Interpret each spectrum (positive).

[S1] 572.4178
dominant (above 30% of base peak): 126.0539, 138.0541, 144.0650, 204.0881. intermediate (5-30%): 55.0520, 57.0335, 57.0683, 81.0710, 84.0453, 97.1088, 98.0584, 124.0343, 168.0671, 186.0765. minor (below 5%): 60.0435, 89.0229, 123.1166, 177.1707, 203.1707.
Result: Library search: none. Formula: undetermined. Low-mass fragments fit 84.0453 C4H6NO+, 81.0710 C6H9+, 57.0683 C4H9+, 57.0335 C3H5O+. Possible markers: 84.0453 (glutamate or glutamine fragment). RT = 1521 s

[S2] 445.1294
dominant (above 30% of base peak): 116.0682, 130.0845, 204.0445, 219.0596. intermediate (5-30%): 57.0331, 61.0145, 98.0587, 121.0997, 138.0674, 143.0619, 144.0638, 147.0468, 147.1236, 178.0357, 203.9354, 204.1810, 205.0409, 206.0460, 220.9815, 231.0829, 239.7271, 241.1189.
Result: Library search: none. Ranked ion formulas (unconfirmed): C19H26KN4O4S+, score 0.68. The first would be C19H26N4O4S as [M+K]+. Under C19H26KN4O4S+: peaks explained: 178.0357 C6H9KN3O+, 147.1236 C5H15N4O+, 147.0468 C6H11O2S+, 121.0997 C9H13+, 98.0587 C5H8NO+, 57.0331 C3H5O+. RT = 1523 s

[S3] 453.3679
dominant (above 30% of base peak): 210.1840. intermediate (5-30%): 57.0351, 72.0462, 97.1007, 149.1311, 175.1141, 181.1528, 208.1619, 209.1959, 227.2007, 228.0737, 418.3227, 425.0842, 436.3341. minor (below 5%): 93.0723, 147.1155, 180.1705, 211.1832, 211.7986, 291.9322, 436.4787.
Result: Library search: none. Formula: undetermined. Low-mass fragments fit 97.1007 C7H13+, 72.0462 C3H6NO+, 57.0351 C3H5O+. RT = 1522 s

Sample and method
Organism: Streptomyces sp.
Mass spectrometer: 6530A Q-TOF LC/MS
Latitude and longitude as deposited: 18.06 N, 89.48 W
Study: Mexican Actinobacterial Isolates
Tags: Streptomyces, Nocardia, Natural products
